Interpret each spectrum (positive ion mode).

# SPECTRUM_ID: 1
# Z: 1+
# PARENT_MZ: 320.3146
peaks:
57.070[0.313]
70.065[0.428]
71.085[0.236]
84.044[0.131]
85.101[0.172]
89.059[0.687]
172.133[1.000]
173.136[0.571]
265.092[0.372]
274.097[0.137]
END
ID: Tentative composition C18H42NO3+. Eluted at 10.5 min.

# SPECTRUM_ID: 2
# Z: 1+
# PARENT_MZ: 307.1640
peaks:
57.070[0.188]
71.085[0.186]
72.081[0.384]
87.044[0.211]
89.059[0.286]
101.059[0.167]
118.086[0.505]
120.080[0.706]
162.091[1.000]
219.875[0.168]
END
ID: [M+H]+ of C16H22N2O4; probably acetyl-phenylalanylvaline, CC(=O)NC(Cc1ccccc1)C(=O)NC(C(=O)O)C(C)C or a near isomer. Eluted at 10.5 min.
Peak formulas, by exact mass: 57.070 C4H9+; 71.085 C5H11+; 72.081 C4H10N+; 87.044 C4H7O2+; 101.059 C5H9O2+; 118.086 C5H12NO2+; 120.080 C8H10N+; 162.091 C10H12NO+

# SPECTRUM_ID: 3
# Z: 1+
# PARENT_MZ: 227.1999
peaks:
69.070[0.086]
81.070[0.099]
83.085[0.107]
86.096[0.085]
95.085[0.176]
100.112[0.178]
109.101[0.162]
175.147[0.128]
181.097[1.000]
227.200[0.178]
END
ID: Likely formula C14H26O2 ([M+H]+, ion C14H27O2+). Much of the strong signal is not assigned to this ion. Eluted at 10.5 min.

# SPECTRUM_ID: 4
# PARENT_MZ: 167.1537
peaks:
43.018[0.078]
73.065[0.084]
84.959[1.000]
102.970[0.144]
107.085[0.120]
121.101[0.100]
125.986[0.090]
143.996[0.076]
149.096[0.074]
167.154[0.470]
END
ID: Tentative composition C10H19N2+. The call may need more than this one scan. Much of the strong signal is not assigned to this ion. Eluted at 10.6 min.

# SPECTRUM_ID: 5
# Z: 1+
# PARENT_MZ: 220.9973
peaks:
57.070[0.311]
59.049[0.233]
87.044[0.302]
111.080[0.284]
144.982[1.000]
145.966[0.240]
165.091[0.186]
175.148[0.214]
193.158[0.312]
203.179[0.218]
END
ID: Mass differences fit C2H5NO2 to 145.966. No confident formula. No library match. Eluted at 10.6 min.

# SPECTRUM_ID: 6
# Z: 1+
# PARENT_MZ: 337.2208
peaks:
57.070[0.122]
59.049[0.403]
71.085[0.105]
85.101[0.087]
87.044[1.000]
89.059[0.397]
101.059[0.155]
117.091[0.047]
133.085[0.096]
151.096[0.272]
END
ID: Likely formula C16H32O7 ([M+H]+, ion C16H33O7+). Eluted at 10.6 min.
Peak formulas, by exact mass: 57.070 C4H9+; 59.049 C3H7O+; 71.085 C5H11+; 85.101 C6H13+; 87.044 C4H7O2+; 89.059 C4H9O2+; 101.059 C5H9O2+; 117.091 C6H13O2+; 133.085 C6H13O3+; 151.096 C6H15O4+

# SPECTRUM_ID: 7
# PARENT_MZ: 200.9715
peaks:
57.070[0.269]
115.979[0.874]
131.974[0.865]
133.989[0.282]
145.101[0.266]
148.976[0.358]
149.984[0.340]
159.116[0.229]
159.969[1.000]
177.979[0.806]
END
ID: Likely inorganic or metal-containing ion. Eluted at 10.6 min.

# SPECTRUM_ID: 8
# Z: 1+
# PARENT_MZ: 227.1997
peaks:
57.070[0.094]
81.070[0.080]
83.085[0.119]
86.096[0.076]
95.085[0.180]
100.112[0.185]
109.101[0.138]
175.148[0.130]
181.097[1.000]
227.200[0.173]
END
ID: Likely formula C14H26O2 ([M+H]+, ion C14H27O2+). Much of the strong signal is not assigned to this ion. Eluted at 10.6 min.

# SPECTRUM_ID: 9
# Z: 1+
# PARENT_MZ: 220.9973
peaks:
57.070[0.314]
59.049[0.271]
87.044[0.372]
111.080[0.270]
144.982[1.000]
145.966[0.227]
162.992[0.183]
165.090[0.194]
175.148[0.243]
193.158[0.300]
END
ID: Mass differences fit C2H5NO2 to 145.966. No confident formula. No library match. Eluted at 10.6 min.

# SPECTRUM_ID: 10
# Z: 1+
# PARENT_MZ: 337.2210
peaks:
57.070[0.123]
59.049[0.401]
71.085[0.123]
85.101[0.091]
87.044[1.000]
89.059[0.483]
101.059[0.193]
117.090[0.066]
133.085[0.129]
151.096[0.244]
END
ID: Likely formula C16H32O7 ([M+H]+, ion C16H33O7+). Eluted at 10.6 min.
Peak formulas, by exact mass: 57.070 C4H9+; 59.049 C3H7O+; 71.085 C5H11+; 85.101 C6H13+; 87.044 C4H7O2+; 89.059 C4H9O2+; 101.059 C5H9O2+; 117.090 C6H13O2+; 133.085 C6H13O3+; 151.096 C6H15O4+

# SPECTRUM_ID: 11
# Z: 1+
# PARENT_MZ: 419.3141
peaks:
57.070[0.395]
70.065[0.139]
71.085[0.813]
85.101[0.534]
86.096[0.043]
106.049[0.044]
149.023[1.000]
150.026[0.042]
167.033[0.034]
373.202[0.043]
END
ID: Low-mass fragments fit 85.101 C6H13+, 71.085 C5H11+, 70.065 C4H8N+, 57.070 C4H9+. No confident formula. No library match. Eluted at 10.6 min.

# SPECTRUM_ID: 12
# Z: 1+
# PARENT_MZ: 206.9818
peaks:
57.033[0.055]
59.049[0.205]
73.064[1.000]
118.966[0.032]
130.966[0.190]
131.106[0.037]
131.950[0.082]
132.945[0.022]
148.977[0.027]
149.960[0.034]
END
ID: No confident formula. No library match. Eluted at 10.6 min.

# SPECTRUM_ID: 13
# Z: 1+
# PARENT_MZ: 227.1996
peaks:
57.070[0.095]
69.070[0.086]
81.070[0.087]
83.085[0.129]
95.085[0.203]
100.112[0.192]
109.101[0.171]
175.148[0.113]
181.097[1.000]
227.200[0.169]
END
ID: Likely formula C14H26O2 ([M+H]+, ion C14H27O2+). Much of the strong signal is not assigned to this ion. Eluted at 10.6 min.

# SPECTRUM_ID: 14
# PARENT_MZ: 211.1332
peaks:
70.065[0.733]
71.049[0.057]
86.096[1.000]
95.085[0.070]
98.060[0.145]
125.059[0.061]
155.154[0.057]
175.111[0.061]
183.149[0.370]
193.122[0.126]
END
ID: Mass differences fit H2O to 193.122. Low-mass fragments fit 125.059 C7H9O2+, 95.085 C7H11+, 86.096 C5H12N+, 71.049 C4H7O+. Often a marker: 86.096 (leucine or isoleucine immonium); isomers are possible. No confident formula. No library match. Eluted at 10.6 min.

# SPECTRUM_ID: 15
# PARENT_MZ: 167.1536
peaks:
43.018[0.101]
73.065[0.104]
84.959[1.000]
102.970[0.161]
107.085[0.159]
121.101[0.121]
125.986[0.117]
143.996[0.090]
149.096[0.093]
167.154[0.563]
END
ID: Tentative composition C10H19N2+. The call may need more than this one scan. Much of the strong signal is not assigned to this ion. Eluted at 10.6 min.

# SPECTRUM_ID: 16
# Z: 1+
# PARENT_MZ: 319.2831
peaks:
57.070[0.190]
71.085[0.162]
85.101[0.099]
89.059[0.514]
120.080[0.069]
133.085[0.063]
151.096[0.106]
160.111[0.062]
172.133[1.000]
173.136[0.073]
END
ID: Ion formula C18H39O4+; adduct and structure open. Much of the strong signal is not assigned to this ion. Eluted at 10.6 min.

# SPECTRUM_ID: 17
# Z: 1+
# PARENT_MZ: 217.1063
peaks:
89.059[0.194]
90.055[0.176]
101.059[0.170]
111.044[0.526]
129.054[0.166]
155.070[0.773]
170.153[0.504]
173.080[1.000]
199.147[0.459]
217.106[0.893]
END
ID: Tentative composition C10H17O5+. Eluted at 10.6 min.
Chance of each structure for C10H16O5 [M+H]+: Lactone G (AA-DEG), O=C1CCCCC(=O)OCCOCCO1 0.10; not listed 0.90
Peak formulas, by exact mass: 89.059 C4H9O2+; 101.059 C5H9O2+; 111.044 C6H7O2+; 129.054 C6H9O3+; 155.070 C8H11O3+; 173.080 C8H13O4+; 217.106 C10H17O5+ precursor

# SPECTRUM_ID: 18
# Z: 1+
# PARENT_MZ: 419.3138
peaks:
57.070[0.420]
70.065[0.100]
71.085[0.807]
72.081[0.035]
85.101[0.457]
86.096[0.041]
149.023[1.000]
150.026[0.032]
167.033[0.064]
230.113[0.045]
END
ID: Ranked ion formulas (unconfirmed): C26H43O4+ (62% of fragment height). Top candidate: [M+H]+ of C26H42O4. Under C26H43O4+: fragment formulas: 167.033 C8H7O4+, 149.023 C8H5O3+, 85.101 C6H13+, 71.085 C5H11+, 57.070 C4H9+. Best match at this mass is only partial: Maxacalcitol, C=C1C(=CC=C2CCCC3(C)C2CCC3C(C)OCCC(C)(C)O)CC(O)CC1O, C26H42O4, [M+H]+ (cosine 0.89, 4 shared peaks). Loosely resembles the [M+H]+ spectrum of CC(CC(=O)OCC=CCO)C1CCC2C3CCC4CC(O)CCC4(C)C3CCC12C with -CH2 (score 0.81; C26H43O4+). Eluted at 10.6 min.

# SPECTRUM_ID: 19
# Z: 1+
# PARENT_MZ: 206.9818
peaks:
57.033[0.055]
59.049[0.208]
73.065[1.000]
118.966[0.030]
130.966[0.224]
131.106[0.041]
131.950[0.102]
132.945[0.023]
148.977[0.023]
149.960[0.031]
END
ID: Mass differences fit C2H5NO2 to 131.950. No confident formula. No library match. Eluted at 10.6 min.

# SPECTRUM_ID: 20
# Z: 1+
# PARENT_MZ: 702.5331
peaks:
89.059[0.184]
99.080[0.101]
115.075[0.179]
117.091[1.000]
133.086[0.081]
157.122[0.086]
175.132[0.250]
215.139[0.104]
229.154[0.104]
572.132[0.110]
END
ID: Likely formula C35H72O12 ([M+NH4]+, ion C35H76NO12+). Likely class: Organooxygen compounds. Eluted at 10.6 min.
Peak formulas, by exact mass: 89.059 C4H9O2+; 99.080 C6H11O+; 115.075 C6H11O2+; 117.091 C6H13O2+; 133.086 C6H13O3+; 157.122 C9H17O2+; 175.132 C9H19O3+

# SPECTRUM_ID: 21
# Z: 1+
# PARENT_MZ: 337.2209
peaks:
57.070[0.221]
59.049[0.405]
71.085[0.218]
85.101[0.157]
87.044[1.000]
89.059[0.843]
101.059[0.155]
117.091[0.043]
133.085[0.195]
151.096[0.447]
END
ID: Likely formula C16H32O7 ([M+H]+, ion C16H33O7+). Eluted at 10.6 min.
Peak formulas, by exact mass: 57.070 C4H9+; 59.049 C3H7O+; 71.085 C5H11+; 85.101 C6H13+; 87.044 C4H7O2+; 89.059 C4H9O2+; 101.059 C5H9O2+; 117.091 C6H13O2+; 133.085 C6H13O3+; 151.096 C6H15O4+

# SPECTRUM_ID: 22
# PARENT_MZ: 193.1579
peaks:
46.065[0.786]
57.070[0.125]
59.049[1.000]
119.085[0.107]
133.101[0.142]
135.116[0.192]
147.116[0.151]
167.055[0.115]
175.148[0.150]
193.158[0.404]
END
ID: Likely formula C13H20O ([M+H]+, ion C13H21O+). Eluted at 10.6 min.
Peak formulas, by exact mass: 57.070 C4H9+; 59.049 C3H7O+; 119.085 C9H11+; 133.101 C10H13+; 135.116 C10H15+; 147.116 C11H15+; 175.148 C13H19+; 193.158 C13H21O+ precursor

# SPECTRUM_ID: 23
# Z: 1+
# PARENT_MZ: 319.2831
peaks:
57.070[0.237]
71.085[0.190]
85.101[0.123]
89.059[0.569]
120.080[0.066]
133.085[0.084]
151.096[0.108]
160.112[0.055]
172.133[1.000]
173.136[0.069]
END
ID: Ion formula C18H39O4+; adduct and structure open. Likely class: Organooxygen compounds. Eluted at 10.6 min.
Peak formulas, by exact mass: 57.070 C4H9+; 71.085 C5H11+; 85.101 C6H13+; 151.096 C6H15O4+

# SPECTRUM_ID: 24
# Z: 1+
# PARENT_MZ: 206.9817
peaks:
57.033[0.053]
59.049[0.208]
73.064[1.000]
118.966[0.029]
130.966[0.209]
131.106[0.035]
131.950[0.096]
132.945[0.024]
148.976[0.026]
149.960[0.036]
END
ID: No confident formula. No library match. Eluted at 10.6 min.

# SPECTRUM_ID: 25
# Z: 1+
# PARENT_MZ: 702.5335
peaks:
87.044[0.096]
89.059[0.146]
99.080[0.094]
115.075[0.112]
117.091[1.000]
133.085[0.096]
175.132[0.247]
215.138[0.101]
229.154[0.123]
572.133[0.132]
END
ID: Likely formula C35H72O12 ([M+NH4]+, ion C35H76NO12+). Eluted at 10.6 min.
Peak formulas, by exact mass: 87.044 C4H7O2+; 89.059 C4H9O2+; 99.080 C6H11O+; 115.075 C6H11O2+; 117.091 C6H13O2+; 133.085 C6H13O3+; 175.132 C9H19O3+

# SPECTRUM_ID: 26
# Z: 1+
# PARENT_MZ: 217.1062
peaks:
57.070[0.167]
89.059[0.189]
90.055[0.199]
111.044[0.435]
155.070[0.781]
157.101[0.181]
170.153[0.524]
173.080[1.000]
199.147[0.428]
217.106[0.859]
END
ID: Tentative composition C10H17O5+. Eluted at 10.6 min.
Peak formulas, by exact mass: 57.070 C4H9+; 89.059 C4H9O2+; 111.044 C6H7O2+; 155.070 C8H11O3+; 173.080 C8H13O4+; 217.106 C10H17O5+ precursor

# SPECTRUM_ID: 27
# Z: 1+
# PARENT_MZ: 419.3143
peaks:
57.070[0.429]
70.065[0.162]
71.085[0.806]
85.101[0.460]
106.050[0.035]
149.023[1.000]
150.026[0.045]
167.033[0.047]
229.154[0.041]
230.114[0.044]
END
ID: Low-mass fragments fit 85.101 C6H13+, 71.085 C5H11+, 70.065 C4H8N+, 57.070 C4H9+. Often a marker: 70.065 (proline immonium); isomers are possible. No confident formula. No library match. Eluted at 10.6 min.

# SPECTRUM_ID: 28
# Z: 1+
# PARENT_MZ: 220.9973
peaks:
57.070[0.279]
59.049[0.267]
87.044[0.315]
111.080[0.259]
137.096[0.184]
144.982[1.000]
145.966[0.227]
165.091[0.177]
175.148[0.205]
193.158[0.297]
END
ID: Mass differences fit C2H5NO2 to 145.966. No confident formula. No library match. Eluted at 10.6 min.

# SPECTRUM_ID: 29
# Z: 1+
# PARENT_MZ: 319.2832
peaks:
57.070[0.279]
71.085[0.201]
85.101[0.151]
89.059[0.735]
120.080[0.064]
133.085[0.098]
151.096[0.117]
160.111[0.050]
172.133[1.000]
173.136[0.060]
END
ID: Ion formula C18H39O4+; adduct and structure open. Likely class: Organooxygen compounds. Eluted at 10.6 min.
Peak formulas, by exact mass: 57.070 C4H9+; 71.085 C5H11+; 85.101 C6H13+; 151.096 C6H15O4+

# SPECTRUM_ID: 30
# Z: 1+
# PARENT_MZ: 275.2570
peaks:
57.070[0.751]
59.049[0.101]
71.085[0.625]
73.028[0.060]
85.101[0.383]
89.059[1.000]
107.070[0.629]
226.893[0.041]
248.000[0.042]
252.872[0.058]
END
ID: [M+H]+ of C16H34O3; probably 2-(2-dodecoxyethoxy)ethanol, CCCCCCCCCCCCOCCOCCO or a near isomer. Eluted at 10.6 min.
Chance of each structure for C16H34O3 [M+H]+: 2-(2-dodecoxyethoxy)ethanol, CCCCCCCCCCCCOCCOCCO 0.77; not listed 0.23
Peak formulas, by exact mass: 57.070 C4H9+; 59.049 C3H7O+; 71.085 C5H11+; 73.028 C3H5O2+; 85.101 C6H13+; 107.070 C4H11O3+

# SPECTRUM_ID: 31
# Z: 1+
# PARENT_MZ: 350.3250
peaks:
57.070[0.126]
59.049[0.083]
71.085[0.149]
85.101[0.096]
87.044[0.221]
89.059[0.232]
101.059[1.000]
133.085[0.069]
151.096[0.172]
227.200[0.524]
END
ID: Likely formula C19H40O4 ([M+NH4]+, ion C19H44NO4+). Eluted at 10.6 min.
Chance of each structure for C19H40O4 [M+NH4]+: 2-[2-(2-tridecoxyethoxy)ethoxy]ethanol, CCCCCCCCCCCCCOCCOCCOCCO 0.45; 2-[2-[2-(11-methyldodecoxy)ethoxy]ethoxy]ethanol, CC(C)CCCCCCCCCCOCCOCCOCCO 0.05; not listed 0.50
Peak formulas, by exact mass: 57.070 C4H9+; 59.049 C3H7O+; 71.085 C5H11+; 85.101 C6H13+; 87.044 C4H7O2+; 101.059 C5H9O2+; 151.096 C6H15O4+

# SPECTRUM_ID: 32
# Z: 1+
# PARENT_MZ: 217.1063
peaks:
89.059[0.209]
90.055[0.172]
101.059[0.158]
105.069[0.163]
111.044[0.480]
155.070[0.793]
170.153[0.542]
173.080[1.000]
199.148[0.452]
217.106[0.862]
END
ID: Tentative composition C10H17O5+. Eluted at 10.6 min.
Peak formulas, by exact mass: 89.059 C4H9O2+; 101.059 C5H9O2+; 105.069 C8H9+; 111.044 C6H7O2+; 155.070 C8H11O3+; 173.080 C8H13O4+; 217.106 C10H17O5+ precursor

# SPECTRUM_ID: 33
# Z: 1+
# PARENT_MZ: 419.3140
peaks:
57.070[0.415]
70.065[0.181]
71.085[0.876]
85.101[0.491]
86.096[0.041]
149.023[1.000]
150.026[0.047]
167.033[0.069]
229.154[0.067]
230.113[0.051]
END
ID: Low-mass fragments fit 85.101 C6H13+, 71.085 C5H11+, 70.065 C4H8N+, 57.070 C4H9+. Often a marker: 70.065 (proline immonium); isomers are possible. No confident formula. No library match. Eluted at 10.6 min.

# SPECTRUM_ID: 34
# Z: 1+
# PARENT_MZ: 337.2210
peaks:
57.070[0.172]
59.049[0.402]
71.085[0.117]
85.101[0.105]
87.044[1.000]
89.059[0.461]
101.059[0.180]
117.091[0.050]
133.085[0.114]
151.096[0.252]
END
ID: Likely formula C16H32O7 ([M+H]+, ion C16H33O7+). Eluted at 10.6 min.
Peak formulas, by exact mass: 57.070 C4H9+; 59.049 C3H7O+; 71.085 C5H11+; 85.101 C6H13+; 87.044 C4H7O2+; 89.059 C4H9O2+; 101.059 C5H9O2+; 117.091 C6H13O2+; 133.085 C6H13O3+; 151.096 C6H15O4+

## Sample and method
Source: Archangium primigenium
Acquired on: Orbitrap Fusion
Method: Orbitrap Fusion
Dataset: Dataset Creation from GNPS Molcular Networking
Keywords: Archangium
